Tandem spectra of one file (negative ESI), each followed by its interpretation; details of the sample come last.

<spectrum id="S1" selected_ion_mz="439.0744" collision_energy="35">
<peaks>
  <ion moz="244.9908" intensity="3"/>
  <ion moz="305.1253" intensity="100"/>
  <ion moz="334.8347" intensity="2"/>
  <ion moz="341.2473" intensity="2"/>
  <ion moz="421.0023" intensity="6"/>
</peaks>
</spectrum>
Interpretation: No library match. Tentative formulas, best first: C17H19N4O6S2- (68% of fragment height). RT = 17.0 min

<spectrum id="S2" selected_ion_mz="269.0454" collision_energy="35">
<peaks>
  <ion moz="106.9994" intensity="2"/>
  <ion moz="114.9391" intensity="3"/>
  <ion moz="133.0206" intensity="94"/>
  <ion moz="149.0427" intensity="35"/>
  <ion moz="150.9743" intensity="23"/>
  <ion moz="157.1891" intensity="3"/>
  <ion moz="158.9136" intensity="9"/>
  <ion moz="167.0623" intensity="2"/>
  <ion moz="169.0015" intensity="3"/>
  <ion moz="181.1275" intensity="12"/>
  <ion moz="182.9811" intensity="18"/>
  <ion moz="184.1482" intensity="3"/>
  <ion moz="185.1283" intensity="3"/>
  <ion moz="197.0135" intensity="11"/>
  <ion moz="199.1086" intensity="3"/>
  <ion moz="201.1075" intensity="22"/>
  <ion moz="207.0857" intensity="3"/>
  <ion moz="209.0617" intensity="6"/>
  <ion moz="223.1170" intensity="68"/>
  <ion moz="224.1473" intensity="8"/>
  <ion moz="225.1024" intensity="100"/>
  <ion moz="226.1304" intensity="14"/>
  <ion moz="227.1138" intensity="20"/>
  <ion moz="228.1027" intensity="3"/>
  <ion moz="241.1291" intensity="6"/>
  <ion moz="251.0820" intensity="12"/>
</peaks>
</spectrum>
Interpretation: Tentative composition C15H9O5-. A better scan would help confirm this. Much of the strong signal is not assigned to this ion. RT = 17.0 min

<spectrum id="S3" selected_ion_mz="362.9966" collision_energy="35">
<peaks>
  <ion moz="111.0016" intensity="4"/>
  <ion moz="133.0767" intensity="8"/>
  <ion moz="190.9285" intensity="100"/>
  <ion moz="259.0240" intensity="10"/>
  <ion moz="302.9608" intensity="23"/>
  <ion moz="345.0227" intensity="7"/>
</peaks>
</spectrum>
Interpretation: Likely inorganic or metal-containing ion. A better scan would help confirm this. RT = 17.0 min

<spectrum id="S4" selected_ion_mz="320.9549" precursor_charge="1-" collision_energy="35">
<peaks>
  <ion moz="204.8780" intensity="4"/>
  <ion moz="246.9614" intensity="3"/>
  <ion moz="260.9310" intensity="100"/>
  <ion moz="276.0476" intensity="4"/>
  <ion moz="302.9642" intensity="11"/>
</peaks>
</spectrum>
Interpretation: Likely inorganic or metal-containing ion. RT = 17.1 min

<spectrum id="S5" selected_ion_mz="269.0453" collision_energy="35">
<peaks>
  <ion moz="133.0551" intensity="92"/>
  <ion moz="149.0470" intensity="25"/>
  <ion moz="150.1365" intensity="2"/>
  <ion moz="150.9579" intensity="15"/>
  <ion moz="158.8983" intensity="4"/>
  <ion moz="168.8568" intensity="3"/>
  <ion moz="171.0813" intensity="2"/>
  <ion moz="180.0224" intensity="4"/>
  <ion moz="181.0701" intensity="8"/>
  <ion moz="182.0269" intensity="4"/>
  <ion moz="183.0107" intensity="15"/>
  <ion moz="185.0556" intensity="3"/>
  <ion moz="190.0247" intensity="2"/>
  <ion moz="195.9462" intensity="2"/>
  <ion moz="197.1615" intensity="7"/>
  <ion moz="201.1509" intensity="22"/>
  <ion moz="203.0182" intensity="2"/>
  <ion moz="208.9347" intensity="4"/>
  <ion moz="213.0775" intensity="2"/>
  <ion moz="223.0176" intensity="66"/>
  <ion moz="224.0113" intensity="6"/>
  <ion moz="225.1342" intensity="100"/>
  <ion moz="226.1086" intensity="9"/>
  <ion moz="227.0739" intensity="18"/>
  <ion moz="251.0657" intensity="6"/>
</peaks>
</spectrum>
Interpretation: Tentative composition C15H9O5-. A better scan would help confirm this. Much of the strong signal is not assigned to this ion. RT = 17.1 min

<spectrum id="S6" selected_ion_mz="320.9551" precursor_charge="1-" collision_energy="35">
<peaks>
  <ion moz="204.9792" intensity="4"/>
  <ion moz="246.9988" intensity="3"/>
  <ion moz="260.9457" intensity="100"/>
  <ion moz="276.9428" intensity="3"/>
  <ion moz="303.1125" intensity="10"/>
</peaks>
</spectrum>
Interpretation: Likely inorganic or metal-containing ion. RT = 17.1 min

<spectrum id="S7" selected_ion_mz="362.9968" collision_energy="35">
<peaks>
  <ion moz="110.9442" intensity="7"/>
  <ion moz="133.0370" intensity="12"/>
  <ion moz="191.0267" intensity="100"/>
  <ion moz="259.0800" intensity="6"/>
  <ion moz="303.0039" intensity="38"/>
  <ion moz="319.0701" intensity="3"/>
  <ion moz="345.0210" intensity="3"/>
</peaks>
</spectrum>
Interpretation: Likely inorganic or metal-containing ion. A better scan would help confirm this. RT = 17.1 min

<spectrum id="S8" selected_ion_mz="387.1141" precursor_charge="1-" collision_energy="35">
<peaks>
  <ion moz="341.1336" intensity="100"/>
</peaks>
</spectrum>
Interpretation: Composition C13H23O13-; not identified further. A better scan would help confirm this. Much of the strong signal is not assigned to this ion. RT = 17.2 min

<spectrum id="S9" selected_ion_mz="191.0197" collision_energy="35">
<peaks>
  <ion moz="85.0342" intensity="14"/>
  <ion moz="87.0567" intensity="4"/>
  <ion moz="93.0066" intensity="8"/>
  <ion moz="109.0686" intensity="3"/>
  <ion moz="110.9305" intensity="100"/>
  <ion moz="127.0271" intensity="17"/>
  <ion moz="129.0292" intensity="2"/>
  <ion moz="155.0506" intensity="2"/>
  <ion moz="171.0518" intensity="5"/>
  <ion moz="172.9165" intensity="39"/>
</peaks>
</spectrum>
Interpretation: Tentative composition C6H7O7-. A better scan would help confirm this. Much of the strong signal is not assigned to this ion. The spectrum may be mixed. RT = 17.2 min

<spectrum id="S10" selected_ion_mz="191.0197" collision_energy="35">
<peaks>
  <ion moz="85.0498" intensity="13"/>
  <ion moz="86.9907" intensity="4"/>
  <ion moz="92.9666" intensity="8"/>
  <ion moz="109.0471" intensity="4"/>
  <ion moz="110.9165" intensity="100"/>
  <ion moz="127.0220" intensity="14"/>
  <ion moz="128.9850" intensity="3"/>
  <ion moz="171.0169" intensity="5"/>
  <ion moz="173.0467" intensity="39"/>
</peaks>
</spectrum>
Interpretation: Likely inorganic or metal-containing ion. The spectrum may be mixed. RT = 17.3 min

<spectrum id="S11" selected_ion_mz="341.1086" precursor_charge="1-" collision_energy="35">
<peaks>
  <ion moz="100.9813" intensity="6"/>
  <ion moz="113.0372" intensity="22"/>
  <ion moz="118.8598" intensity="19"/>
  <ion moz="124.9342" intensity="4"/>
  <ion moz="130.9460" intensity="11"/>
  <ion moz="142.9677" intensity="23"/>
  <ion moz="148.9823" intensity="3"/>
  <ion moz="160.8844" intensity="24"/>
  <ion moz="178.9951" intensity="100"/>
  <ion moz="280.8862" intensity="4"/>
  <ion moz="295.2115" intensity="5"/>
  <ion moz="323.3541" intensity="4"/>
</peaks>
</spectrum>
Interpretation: Tentative composition C12H21O11-. A better scan would help confirm this. Much of the strong signal is not assigned to this ion. RT = 17.3 min

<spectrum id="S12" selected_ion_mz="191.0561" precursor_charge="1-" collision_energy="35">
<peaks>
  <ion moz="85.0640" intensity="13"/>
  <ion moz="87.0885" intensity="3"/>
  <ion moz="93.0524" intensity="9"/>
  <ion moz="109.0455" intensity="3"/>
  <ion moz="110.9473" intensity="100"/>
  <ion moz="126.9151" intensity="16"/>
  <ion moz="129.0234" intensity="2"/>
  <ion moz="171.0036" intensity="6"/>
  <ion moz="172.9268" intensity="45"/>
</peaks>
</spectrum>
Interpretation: Tentative composition C7H11O6-. Much of the strong signal is not assigned to this ion. The spectrum may be mixed. RT = 17.3 min

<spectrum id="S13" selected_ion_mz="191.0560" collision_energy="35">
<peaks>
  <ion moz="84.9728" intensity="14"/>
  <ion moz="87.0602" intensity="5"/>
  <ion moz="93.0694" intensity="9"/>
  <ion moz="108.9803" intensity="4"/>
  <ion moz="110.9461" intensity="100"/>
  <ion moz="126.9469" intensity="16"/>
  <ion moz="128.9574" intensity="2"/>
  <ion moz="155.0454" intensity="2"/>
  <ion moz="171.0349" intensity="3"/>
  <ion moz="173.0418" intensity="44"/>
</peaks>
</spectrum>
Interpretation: Composition C7H11O6-; not identified further. A better scan would help confirm this. Much of the strong signal is not assigned to this ion. The spectrum may be mixed. RT = 17.4 min

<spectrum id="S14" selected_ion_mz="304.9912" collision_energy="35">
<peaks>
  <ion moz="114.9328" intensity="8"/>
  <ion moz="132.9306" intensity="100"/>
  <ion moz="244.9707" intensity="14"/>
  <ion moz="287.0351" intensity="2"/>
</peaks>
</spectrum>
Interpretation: Likely inorganic or metal-containing ion. RT = 17.4 min

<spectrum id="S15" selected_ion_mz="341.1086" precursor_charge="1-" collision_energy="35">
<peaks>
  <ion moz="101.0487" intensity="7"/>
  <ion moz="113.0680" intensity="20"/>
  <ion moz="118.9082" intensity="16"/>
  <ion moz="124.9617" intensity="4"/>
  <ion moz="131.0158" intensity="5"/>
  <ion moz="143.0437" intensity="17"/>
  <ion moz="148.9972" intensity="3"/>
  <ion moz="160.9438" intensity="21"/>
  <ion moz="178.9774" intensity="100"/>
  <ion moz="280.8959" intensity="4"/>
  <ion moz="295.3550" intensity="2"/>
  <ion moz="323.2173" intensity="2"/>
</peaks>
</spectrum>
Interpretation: Tentative composition C12H21O11-. A better scan would help confirm this. Much of the strong signal is not assigned to this ion. RT = 17.4 min

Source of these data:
Listed for the study as a whole: Petroselinum crispum, blank sample
MS platform: LTQ-FT (Thermo Fisher Scientific)
Sample metadata: cultivar: Paramount; organism: Petroselinum crispum; treatment: greenhouse grown; tissue: shoot
Study: LC-MS analysis of parsley
Accession: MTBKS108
